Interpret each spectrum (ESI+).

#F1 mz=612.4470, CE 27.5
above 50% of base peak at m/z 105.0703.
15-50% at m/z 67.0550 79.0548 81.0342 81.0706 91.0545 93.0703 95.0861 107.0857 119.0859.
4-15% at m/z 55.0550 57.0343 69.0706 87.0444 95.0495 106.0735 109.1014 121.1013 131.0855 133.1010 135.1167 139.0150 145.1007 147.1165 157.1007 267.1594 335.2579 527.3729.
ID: Ion C34H62NO8+, likely [M+NH4]+ of C34H58O8; structure open. (p = 0.74).

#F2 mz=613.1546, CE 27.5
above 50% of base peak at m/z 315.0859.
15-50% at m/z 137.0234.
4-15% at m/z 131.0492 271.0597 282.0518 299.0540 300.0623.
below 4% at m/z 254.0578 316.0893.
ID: Best ion formula, uncertain: C30H29O14+. Likely class: Flavonoids. (p = 0.88).

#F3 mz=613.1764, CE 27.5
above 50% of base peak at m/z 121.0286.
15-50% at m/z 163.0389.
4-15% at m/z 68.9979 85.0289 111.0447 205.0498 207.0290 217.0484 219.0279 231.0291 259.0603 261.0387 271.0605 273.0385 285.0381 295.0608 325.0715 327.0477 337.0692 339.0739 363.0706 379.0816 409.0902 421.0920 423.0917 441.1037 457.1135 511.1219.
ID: [M+H]+ of C27H32O16; a weak lead is O=C(CC(=O)c1c(O)c(C2OC(CO)C(O)C(O)C2O)c(O)c(C2OC(CO)C(O)C(O)C2O)c1O)c1ccc(O)cc1 or something close to it. (p = 0.51).
Possible structures for C27H32O16 [M+H]+ (probability): O=C(CC(=O)c1c(O)c(C2OC(CO)C(O)C(O)C2O)c(O)c(C2OC(CO)C(O)C(O)C2O)c1O)c1ccc(O)cc1 (38%); O=C1CC(O)(c2ccc(O)cc2)Oc2c1c(O)c(C1OC(CO)C(O)C(O)C1O)c(O)c2C1OC(CO)C(O)C(O)C1O (13%); other (49%)

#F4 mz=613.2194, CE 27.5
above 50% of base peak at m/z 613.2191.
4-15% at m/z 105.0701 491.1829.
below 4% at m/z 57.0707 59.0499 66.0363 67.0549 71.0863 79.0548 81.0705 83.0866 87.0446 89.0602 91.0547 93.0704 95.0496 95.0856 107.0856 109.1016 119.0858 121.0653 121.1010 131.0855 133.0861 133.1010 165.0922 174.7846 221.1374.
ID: Small ions: 105.0701 C8H9+, 89.0602 C4H9O2+, 87.0446 C4H7O2+. Often a marker: 89.0602 (polyethylene glycol unit); isomers are possible. Ranked ion formulas (unconfirmed): C32H38O10P+ (score 0.20, explains 89%); C34H33N2O9+ (score 0.16, explains 89%); C22H37N4O16+ (score 0.09, explains 89%). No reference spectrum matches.

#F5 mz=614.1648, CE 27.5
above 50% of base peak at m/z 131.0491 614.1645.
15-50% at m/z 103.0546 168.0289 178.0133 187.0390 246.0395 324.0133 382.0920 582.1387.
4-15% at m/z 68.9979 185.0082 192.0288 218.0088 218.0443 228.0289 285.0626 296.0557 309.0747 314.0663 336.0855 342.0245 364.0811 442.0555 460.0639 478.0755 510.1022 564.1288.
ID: Mass differences fit CH4O to 582.1387. Small ions: 103.0546 C8H7+. No confident formula. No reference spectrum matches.

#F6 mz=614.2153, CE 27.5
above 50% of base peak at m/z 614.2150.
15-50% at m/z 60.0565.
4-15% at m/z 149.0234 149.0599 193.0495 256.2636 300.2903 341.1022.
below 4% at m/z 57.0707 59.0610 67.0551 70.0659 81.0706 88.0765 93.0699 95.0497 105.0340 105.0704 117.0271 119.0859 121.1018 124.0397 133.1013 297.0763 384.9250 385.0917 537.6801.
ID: Small ions: 124.0397 C6H6NO2+, 105.0704 C8H9+. No confident formula. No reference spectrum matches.

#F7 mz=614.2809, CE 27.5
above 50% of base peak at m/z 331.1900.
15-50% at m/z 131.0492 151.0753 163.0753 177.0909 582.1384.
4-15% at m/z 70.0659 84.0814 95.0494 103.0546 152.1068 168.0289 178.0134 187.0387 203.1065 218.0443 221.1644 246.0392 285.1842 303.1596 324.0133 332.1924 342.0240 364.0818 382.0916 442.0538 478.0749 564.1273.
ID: Best ion formula, uncertain: C29H44NO13+. (p = 0.60).

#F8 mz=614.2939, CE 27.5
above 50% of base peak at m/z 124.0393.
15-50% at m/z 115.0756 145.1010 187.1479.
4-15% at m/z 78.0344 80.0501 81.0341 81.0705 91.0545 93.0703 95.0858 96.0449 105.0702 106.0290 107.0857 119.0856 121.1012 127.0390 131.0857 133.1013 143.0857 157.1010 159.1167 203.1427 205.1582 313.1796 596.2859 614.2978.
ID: Ion C33H44NO10+, likely [M+H]+ of C33H43NO10; structure open. Likely class: Prenol lipids. (p = 0.82).

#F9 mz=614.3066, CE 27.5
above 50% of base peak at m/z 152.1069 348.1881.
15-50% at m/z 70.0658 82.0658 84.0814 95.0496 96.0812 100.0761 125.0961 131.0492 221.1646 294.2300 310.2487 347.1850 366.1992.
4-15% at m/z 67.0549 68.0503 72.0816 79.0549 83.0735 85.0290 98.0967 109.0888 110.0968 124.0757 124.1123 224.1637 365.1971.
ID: Small ions: 152.1069 C9H14NO+, 100.0761 C5H10NO+, 84.0814 C5H10N+. Often a marker: 84.0814 (lysine or pipecolate immonium); isomers are possible. Ranked ion formulas (unconfirmed): C32H44N3O9+ (score 0.11, explains 81%). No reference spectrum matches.

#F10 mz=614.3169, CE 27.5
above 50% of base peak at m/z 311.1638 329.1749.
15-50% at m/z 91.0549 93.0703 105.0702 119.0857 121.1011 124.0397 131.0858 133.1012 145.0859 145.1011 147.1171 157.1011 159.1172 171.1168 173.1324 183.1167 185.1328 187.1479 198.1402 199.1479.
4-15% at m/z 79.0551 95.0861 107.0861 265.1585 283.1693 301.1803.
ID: Best ion formula, uncertain: C30H48NO12+. (p = 0.84).

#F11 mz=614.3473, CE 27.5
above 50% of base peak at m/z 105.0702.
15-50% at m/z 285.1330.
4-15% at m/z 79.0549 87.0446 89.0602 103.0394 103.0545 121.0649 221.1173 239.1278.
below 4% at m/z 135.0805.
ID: Small ions: 105.0702 C8H9+, 103.0394 C4H7O3+, 87.0446 C4H7O2+. Ranked ion formulas (unconfirmed): C38H48NO6+ (score 0.65, explains 97%). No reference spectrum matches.

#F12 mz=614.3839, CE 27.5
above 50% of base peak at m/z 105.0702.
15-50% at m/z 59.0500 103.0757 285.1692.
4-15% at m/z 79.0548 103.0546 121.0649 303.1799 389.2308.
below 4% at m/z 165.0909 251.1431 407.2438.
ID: Small ions: 121.0649 C8H9O+, 105.0702 C8H9+, 103.0757 C5H11O2+. No confident formula. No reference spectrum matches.

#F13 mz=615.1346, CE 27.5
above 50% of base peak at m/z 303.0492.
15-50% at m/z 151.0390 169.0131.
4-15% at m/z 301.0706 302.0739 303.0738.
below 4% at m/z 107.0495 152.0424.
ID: The ion is C29H27O15+.

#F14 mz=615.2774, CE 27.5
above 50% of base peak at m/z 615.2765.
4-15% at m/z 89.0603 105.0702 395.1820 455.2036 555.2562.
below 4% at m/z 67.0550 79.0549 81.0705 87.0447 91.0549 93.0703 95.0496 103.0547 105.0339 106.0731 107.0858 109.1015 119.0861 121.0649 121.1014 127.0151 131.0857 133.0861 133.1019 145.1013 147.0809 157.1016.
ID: Mass differences fit C2H4O2 to 555.2562. Best ion formula, uncertain: C31H44NaO11+. (p = 0.84).

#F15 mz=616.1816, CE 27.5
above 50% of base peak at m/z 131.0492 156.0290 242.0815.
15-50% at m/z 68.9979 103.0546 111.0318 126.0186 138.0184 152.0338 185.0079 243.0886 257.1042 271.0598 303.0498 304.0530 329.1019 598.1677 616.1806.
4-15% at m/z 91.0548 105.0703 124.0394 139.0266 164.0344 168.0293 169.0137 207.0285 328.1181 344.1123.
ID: Small ions: 126.0186 C5H4NO3+, 105.0703 C8H9+, 103.0546 C8H7+. Ranked ion formulas (unconfirmed): C33H30NO11+ (score 0.87, explains 88%). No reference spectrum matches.

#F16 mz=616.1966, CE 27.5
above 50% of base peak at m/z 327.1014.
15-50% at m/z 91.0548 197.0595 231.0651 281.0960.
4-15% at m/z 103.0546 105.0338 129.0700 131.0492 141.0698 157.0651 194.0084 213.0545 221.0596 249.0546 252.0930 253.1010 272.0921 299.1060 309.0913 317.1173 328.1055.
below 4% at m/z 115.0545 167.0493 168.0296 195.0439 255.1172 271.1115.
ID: Small ions: 141.0698 C11H9+, 103.0546 C8H7+, 91.0548 C7H7+. Often a marker: 91.0548 (benzyl or tropylium); isomers are possible. Ranked ion formulas (unconfirmed): C37H30NO8+ (score 0.60, explains 100%). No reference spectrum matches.

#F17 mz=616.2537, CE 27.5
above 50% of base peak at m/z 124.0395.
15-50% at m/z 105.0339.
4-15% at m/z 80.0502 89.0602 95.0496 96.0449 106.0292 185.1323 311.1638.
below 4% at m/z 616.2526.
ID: Small ions: 124.0395 C6H6NO2+, 96.0449 C5H6NO+, 95.0496 C6H7O+. No confident formula. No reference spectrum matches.

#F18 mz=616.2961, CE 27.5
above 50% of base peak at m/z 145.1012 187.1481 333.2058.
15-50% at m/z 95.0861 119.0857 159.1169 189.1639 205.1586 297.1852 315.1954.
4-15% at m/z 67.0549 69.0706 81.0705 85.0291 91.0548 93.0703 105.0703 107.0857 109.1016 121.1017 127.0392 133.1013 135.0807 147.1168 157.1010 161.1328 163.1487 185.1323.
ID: Ion C29H46NO13+, likely [M+NH4]+ of C29H42O13; structure open. (p = 0.84).

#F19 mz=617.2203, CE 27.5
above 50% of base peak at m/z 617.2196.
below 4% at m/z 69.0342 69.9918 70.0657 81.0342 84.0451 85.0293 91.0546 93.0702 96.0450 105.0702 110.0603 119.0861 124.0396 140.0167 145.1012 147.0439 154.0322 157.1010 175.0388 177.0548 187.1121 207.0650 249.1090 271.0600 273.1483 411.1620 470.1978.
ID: Small ions: 145.1012 C11H13+, 93.0702 C7H9+, 84.0451 C4H6NO+. Often a marker: 84.0451 (glutamate or glutamine fragment); isomers are possible. No confident formula. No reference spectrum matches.

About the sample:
Source given for the study: Scutellaria barbata
Instrument: Q Exactive
Title: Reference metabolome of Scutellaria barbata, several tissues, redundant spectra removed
